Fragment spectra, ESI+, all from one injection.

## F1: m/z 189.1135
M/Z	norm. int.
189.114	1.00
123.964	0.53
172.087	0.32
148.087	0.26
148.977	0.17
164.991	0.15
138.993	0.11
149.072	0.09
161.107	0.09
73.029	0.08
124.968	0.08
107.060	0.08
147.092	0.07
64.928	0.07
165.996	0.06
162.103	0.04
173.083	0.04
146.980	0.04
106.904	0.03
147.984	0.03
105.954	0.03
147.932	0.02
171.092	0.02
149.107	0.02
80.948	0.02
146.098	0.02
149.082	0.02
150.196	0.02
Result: Ion formula C10H13N4+; adduct and structure open. A better scan would help confirm this. Observed at 5.8 min.

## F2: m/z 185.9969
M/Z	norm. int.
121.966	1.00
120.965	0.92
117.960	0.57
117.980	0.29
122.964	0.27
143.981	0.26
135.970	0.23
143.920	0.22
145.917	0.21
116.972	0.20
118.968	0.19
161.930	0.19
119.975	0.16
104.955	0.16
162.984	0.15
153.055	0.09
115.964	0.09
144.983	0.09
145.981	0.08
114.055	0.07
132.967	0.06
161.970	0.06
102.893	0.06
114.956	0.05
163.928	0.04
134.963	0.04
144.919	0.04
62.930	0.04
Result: Reads as inorganic or metal-containing ion. Confidence 0.80. Observed at 6.0 min.

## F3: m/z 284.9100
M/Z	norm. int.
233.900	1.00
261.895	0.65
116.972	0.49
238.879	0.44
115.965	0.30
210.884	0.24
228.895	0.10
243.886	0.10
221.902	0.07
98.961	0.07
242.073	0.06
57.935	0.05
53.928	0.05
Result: Reads as inorganic or metal-containing ion. Confidence 0.80. Observed at 3.0 min.

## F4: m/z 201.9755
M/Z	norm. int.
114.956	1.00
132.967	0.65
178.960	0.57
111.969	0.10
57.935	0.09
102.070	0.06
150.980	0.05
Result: Reads as inorganic or metal-containing ion. Confidence 0.80. Observed at 3.1 min.

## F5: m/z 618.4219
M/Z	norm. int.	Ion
73.029	1.00	C3H5O2+
89.060	0.33	C4H9O2+
133.086	0.11	C6H13O3+
291.234	0.11	C19H31O2+
121.065	0.11	C8H9O+
85.102	0.10	C6H13+
59.050	0.10	C3H7O+
247.207	0.09
57.070	0.09	C4H9+
71.086	0.08	C5H11+
87.044	0.07	C4H7O2+
165.092	0.07	C10H13O2+
91.931	0.07
431.405	0.06
540.259	0.06
150.079	0.06
103.940	0.05
50.080	0.04
Result: Tentative composition C32H60NO10+. Confidence 0.63. Observed at 2.7 min.
Possible structures for C32H56O10 [M+NH4]+ (probability): CCCCCCCCCc1ccc(OCCOCCOCCOCCOCCOCCOCCOCCOC=O)cc1 (in silico): 0.10; CCCCCCCCCc1ccc(OCCOCCOCCOCCOCCOCCOCCOCCC(=O)O)cc1: 0.04; something else: 0.86

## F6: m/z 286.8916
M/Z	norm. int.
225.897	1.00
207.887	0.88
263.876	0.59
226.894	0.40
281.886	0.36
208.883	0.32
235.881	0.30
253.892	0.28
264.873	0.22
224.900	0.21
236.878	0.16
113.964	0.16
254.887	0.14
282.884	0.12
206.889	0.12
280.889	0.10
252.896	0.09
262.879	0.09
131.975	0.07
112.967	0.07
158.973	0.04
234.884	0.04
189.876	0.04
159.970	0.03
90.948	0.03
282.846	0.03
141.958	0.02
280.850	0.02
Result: Reads as inorganic or metal-containing ion. Confidence 0.80. Observed at 6.0 min.

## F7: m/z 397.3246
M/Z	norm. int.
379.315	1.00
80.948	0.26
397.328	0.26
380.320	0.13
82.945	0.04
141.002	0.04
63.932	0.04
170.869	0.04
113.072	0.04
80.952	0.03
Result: Formula candidates: C23H45N2OS+ 0.13. Mass differences fit H2O to 379.315. Observed at 5.9 min.

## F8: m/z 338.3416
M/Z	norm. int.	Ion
338.343	1.00	C22H44NO+ (precursor)
83.086	0.64	C6H11+
69.070	0.62	C5H9+
97.101	0.62	C7H13+
57.070	0.59	C4H9+
95.086	0.45	C7H11+
81.070	0.43	C6H9+
321.316	0.37	C22H41O+ (loss of NH3)
71.086	0.34	C5H11+
135.117	0.34	C10H15+
303.305	0.32	C22H39+ (loss of H2O + NH3)
121.101	0.32	C9H13+
111.117	0.29	C8H15+
55.055	0.28	C4H7+
100.076	0.27	C5H10NO+
93.070	0.21	C7H9+
107.086	0.20	C8H11+
149.133	0.19	C11H17+ (loss of C11H27NO)
114.092	0.14	C6H12NO+
97.065	0.13	C6H9O+
109.102	0.13	C8H13+
111.080	0.13	C7H11O+
139.112	0.11	C9H15O+ (loss of C13H29N)
85.102	0.10	C6H13+
128.107	0.10	C7H14NO+
67.055	0.09	C5H7+
125.097	0.09	C8H13O+
163.149	0.08	C12H19+ (loss of C10H25NO)
Result: Ion C22H44NO+, likely [M+H]+ of C22H43NO; structure open. Confidence 0.93. Observed at 2.8 min.

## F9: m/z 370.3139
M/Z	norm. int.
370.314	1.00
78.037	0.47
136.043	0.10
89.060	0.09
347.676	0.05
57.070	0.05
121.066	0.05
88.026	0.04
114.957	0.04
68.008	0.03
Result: Formula candidates: C22H44NOS+ 0.17. Observed at 2.6 min.

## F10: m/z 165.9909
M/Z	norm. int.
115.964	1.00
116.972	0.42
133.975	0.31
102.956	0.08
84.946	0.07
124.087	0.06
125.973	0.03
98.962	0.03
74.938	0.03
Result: Reads as inorganic or metal-containing ion. Confidence 0.80. Observed at 4.7 min.

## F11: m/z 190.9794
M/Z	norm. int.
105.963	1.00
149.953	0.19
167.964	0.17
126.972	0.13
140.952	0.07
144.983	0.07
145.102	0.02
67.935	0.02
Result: Reads as inorganic or metal-containing ion. Confidence 0.80. Observed at 6.0 min.

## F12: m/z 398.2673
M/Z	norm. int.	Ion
60.045	1.00	C2H6NO+
379.314	0.38
300.289	0.32	C18H38NO2+ (loss of H3PO4)
380.318	0.18
97.101	0.04	C7H13+
264.269	0.04
328.716	0.03
74.060	0.03
332.903	0.03
178.893	0.03
71.086	0.03
72.874	0.03
62.061	0.02
Result: Likely the lipid SPBP 18:0;O3 (C18H40NO6P, [M+H]+). Confidence 0.81. Observed at 2.3 min.

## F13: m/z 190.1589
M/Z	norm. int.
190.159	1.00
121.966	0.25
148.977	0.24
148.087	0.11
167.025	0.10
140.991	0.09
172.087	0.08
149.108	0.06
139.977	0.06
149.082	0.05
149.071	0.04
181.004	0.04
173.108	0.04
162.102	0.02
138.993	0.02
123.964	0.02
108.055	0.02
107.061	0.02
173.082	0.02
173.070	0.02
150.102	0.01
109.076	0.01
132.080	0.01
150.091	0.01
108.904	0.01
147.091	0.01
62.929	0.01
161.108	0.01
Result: Not annotated. Observed at 5.8 min.

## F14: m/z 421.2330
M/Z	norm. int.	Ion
421.233	1.00	C18H39NaO7P+ (precursor)
146.982	0.55	C2H5NaO4P+
321.145	0.38	C12H27NaO6P+ (loss of C6H12O)
221.055	0.09	C6H15NaO5P+
89.060	0.07	C4H9O2+
57.071	0.06	C4H9+
399.347	0.05
231.038	0.04
Result: Likely Tri(butoxyethyl)phosphate, CCCCOCCOP(=O)(OCCOCCCC)OCCOCCCC (C18H39O7P, [M+Na]+). Class: Organic phosphoric acids and derivatives. Confidence 0.87. Observed at 2.6 min.
Possible structures for C18H39O7P [M+Na]+ (probability): Tri(butoxyethyl)phosphate, CCCCOCCOP(=O)(OCCOCCCC)OCCOCCCC: 0.87; something else: 0.13

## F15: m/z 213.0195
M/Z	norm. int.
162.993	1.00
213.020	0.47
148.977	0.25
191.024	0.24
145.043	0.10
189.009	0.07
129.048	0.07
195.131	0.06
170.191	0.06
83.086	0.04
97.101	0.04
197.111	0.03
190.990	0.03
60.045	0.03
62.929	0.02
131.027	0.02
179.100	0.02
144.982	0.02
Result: Probably not a sample metabolite as such: iron adduct ion, FeC6H11N3O2+. A better scan would help confirm this. Confidence 0.87. Observed at 5.8 min.

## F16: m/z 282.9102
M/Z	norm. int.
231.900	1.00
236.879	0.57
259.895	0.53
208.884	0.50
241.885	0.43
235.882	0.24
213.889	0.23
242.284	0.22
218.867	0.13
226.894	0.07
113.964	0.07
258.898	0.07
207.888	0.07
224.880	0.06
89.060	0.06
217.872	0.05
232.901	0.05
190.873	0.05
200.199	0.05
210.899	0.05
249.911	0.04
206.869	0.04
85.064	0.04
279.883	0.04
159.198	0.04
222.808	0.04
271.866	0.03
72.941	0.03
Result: Reads as inorganic or metal-containing ion. Confidence 0.80. Observed at 6.0 min.

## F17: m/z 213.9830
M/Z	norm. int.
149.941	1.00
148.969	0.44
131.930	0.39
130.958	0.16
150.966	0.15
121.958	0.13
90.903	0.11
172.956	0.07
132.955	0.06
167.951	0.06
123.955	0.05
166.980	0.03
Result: Reads as inorganic or metal-containing ion. Confidence 0.80. Observed at 6.0 min.

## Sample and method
Instrument: Q Exactive
Study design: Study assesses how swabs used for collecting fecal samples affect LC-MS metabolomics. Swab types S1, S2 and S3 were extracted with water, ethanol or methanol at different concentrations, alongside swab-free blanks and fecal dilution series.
Run type: blank
Method: C18 RP-UHPLC Q Exactive positive
Study: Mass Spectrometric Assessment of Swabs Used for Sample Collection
